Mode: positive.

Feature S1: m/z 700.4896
m/z 146.982:2(C2H5NaO4P+) 184.073:3 495.440:4 517.422:7 641.412:11(C33H63NaO8P+) 675.542:1 678.516:1 700.487:100(precursor)
Call: A weak lead: PC 28:0, C36H72NO8P, [M+Na]+. tR 5.2 min.

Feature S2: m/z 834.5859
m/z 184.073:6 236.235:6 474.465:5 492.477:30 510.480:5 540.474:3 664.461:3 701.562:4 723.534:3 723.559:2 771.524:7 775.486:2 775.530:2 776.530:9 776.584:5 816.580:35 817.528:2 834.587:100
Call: Losses from the precursor: H2O to 816.580, C12H20O10 to 510.480. No formula scored well. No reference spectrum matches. tR 5.2 min.

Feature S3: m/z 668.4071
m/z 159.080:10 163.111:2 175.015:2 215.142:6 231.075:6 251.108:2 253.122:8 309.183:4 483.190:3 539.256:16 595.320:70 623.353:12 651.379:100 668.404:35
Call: Losses from the precursor: NH3 to 651.379, C2H7N to 623.353. Formula candidates: C32H59N3NaO10+, score 0.17. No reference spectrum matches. tR 5.3 min.

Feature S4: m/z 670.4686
m/z 119.086:24(C9H11+) 385.294:3 519.366:5(C31H51O6+) 533.351:3 653.440:100(C40H61O7+) 670.467:47(precursor)
Call: Ion C40H64NO7+, likely [M+NH4]+ of C40H60O7; structure open. tR 5.3 min.
Structure candidates for C40H60O7 [M+NH4]+, most likely first: CCCCCCCCCCCCCCCCCC(=O)OCC(O)C1OC(c2ccc(C)cc2)OC2COC(c3ccc(C)cc3)OC21: 30% | CCCCCCCCCCCCCCCCCC(=O)OCC(O)C1OC(c2ccc(C)c(C)c2)OC2COC(c3ccccc3)OC21 (in silico): 3% | CCCCCCCCCCCCCCCC(=O)OCC(O)C1OC(c2ccc(CC)cc2)OC2COC(c3ccc(CC)cc3)OC21 (in silico): 3% | other: 64%

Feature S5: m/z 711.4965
m/z 59.063:12 528.473:55 652.465:100(C41H64O6+•)
Call: Tentative composition C42H67N2O7+. This ion alone may not settle the call. tR 5.4 min.

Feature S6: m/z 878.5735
m/z 313.271:3 314.271:3 500.303:3 599.502:10(C39H67O4+) 600.508:21(C35H71NO4P+) 601.510:100 711.537:6 712.544:3 796.542:3 818.467:3 818.515:4 820.544:3 843.583:4 848.015:4 860.601:3 861.541:22 861.604:3 861.630:3
Call: Tentative composition C45H85NO13P+. This scan alone may not settle the call. tR 5.4 min.

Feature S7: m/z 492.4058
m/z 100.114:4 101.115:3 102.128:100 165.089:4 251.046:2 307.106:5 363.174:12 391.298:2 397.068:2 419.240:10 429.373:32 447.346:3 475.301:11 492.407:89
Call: Fragments with one fitting formula: 102.128 C6H16N+. Formula candidates: C30H54NO4+, score 0.25. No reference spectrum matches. tR 5.4 min.

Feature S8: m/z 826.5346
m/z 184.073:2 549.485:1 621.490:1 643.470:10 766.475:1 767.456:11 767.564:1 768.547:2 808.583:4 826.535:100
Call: The ion is C46H78NNaO8P+. tR 5.4 min.

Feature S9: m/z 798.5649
m/z 113.135:1 149.023:5(C8H5O3+) 167.034:2(C8H7O4+) 184.072:12(C9H12O4+•) 261.147:1 279.158:2(C16H23O4+) 391.284:31(C24H39O4+) 615.484:1 713.552:1 739.476:1 754.520:1 754.547:1 755.517:1 798.560:100(precursor)
Call: Tentative composition C44H81NO9P+. This scan alone may not settle the call. tR 5.5 min.

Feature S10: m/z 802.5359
m/z 146.982:1(C2H5NaO4P+) 184.074:4 597.479:2 619.468:10 693.440:1 717.452:1 743.460:10(C41H69NaO8P+) 744.558:1 752.521:1 776.500:1 802.531:100(precursor)
Call: Probably PC 36:5, C44H78NO8P, as [M+Na]+. tR 5.5 min.

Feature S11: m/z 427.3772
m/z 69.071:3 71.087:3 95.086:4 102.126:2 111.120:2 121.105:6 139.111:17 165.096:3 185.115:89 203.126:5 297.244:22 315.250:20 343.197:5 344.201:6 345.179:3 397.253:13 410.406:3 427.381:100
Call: The ion is C26H51O4+. This scan alone may not settle the call. tR 5.5 min.

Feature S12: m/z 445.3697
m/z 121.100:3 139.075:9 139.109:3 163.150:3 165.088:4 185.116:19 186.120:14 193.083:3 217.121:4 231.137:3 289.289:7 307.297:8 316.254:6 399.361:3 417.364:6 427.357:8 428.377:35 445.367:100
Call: Tentative composition C29H49O3+. This scan alone may not settle the call. tR 5.5 min.

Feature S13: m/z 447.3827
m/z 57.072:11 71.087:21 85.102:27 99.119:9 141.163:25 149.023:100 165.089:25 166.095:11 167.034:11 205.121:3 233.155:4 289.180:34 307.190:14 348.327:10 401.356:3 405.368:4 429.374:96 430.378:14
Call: Tentative composition C29H51O3+. This ion alone may not settle the call. tR 5.5 min.

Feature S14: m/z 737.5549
m/z 554.490:15 596.477:2 678.483:23(C37H70NNaO6P+) 737.556:100(precursor)
Call: Probably SM 35:2;O2, C40H79N2O6P, as [M+Na]+. tR 5.6 min.

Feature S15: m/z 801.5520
m/z 203.143:9(C14H19O+) 219.174:100(C15H23O+) 219.794:2 220.028:2 220.144:5(C12H18N3O+) 566.357:3 616.337:2 672.399:3 728.462:13(C44H62N3O6+) 784.522:45(C48H70N3O6+) 798.989:3 801.548:58(precursor)
Call: [M+NH4]+ of C48H69N3O6; best candidate, uncertain: Irganox 3114, CC(C)(C)c1cc(Cn2c(=O)n(Cc3cc(C(C)(C)C)c(O)c(C(C)(C)C)c3)c(=O)n(Cc3cc(C(C)(C)C)c(O)c(C(C)(C)C)c3)c2=O)cc(C(C)(C)C)c1O. Class: Benzene and substituted derivatives. tR 5.6 min.
Structure candidates for C48H69N3O6 [M+NH4]+, most likely first: Irganox 3114, CC(C)(C)c1cc(Cn2c(=O)n(Cc3cc(C(C)(C)C)c(O)c(C(C)(C)C)c3)c(=O)n(Cc3cc(C(C)(C)C)c(O)c(C(C)(C)C)c3)c2=O)cc(C(C)(C)C)c1O: 66% | other: 34%

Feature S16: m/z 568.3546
m/z 327.079:6(C18H16O4P+) 383.141:16(C22H24O4P+) 439.202:49(C26H32O4P+) 495.265:38(C30H40O4P+) 551.329:100(C34H48O4P+) 568.354:13(precursor)
Call: Ion C34H51NO4P+, likely [M+NH4]+ of C34H47O4P; structure open. tR 5.6 min.
Structure candidates for C34H47O4P [M+NH4]+, most likely first: bis(2,4-ditert-butylphenyl) phenyl phosphate, CC(C)(C)c1ccc(OP(=O)(Oc2ccccc2)Oc2ccc(C(C)(C)C)cc2C(C)(C)C)c(C(C)(C)C)c1: 22% | CC(C)(C)c1ccc(OP(=O)(Oc2ccc(C(C)(C)C)cc2)Oc2ccc(C(C)(C)C)cc2C(C)(C)C)cc1 (in silico): 12% | other: 66%

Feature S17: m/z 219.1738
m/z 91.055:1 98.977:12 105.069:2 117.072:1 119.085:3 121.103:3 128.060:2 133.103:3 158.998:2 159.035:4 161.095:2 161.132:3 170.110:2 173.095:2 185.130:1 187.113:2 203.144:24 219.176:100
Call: Fragments with one fitting formula: 161.132 C12H17+, 119.085 C9H11+, 105.069 C8H9+, 91.055 C7H7+. No formula scored well. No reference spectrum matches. tR 5.6 min.

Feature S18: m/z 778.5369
m/z 146.983:1(C2H5NaO4P+) 573.488:3 595.469:12 719.462:17(C39H69NaO8P+) 776.048:1 778.534:100(precursor)
Call: Tentative composition C42H78NNaO8P+. tR 5.6 min.

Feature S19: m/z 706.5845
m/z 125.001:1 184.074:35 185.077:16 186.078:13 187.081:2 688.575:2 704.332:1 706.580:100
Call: Formula candidates: C38H81N3O6P+, score 0.58. Top candidate: [M+H]+ of C38H80N3O6P. Assuming C38H81N3O6P+: assigned ions: 688.575 C38H79N3O5P+, 184.074 C5H15NO4P+. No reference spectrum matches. tR 5.7 min.

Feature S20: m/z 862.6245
m/z 264.268:14(C18H34N+) 282.278:2 490.497:2 502.497:8(C34H64NO+) 520.507:63(C34H66NO2+) 538.517:11(C34H68NO3+) 682.563:3(C40H76NO7+) 700.571:1 804.553:3 818.531:1 844.612:70(C46H86NO12+) 845.542:2 862.622:100(precursor)
Call: A weak lead: Hex2Cer 34:1;O2, C46H87NO13, [M+H]+. tR 5.9 min.

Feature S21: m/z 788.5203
m/z 184.074:56(C5H15NO4P+) 185.077:3 361.275:4 577.515:7 599.502:6(C39H67O4+) 603.533:5(C39H71O4+) 605.506:8(C38H70O3P+) 647.503:71(C43H67O4+) 729.483:11(C43H70O7P+) 729.595:7 730.594:100
Call: Tentative composition C45H75NO8P+. Class: Glycerophospholipids. tR 5.9 min.

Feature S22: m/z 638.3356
m/z 271.205:2 279.111:3 335.176:4 453.122:6(C21H27O7P2+) 509.186:22(C25H35O7P2+) 565.248:17(C29H43O7P2+) 621.311:100(C33H51O7P2+)
Call: Tentative composition C33H54NO7P2+. tR 5.9 min.
Structure candidates for C33H50O7P2 [M+NH4]+, most likely first: CC(C)(C)c1ccc(OP2OCC3(CO2)COP(=O)(Oc2ccc(C(C)(C)C)cc2C(C)(C)C)OC3)c(C(C)(C)C)c1: 39% | other: 61%

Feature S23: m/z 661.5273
m/z 184.073:4(C5H15NO4P+) 236.236:2 264.267:6(C18H34N+) 280.265:4(C18H34NO+) 308.296:2 502.499:28(C34H64NO+) 520.510:82(C34H66NO2+) 600.472:6(C34H67NO5P+) 643.517:11(C36H72N2O5P+) 661.526:100(precursor)
Call: Probably PE-Cer 34:1;O2, C36H73N2O6P, as [M+H]+. tR 5.9 min.

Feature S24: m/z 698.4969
m/z 119.086:16(C9H11+) 413.325:3 547.402:5 561.383:2 681.471:100(C42H65O7+) 698.500:43(precursor)
Call: Tentative composition C42H68NO7+. tR 6.1 min.
Structure candidates for C42H64O7 [M+NH4]+, most likely first: CCCCCCCCCCCCCCCCCC(=O)OCC(O)C1OC(c2ccc(C)c(C)c2)OC2COC(c3ccc(C)c(C)c3)OC21: 14% | other: 86%

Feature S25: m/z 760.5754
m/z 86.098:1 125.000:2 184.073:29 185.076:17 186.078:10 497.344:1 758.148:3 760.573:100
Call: The ion is C42H81NO8P+. The selected precursor is its M+2 isotope peak. tR 6.1 min.

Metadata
Sample origin: Homo sapiens
Treatment: rest
Method: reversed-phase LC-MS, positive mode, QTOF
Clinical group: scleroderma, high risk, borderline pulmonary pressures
Material: plasma
Title: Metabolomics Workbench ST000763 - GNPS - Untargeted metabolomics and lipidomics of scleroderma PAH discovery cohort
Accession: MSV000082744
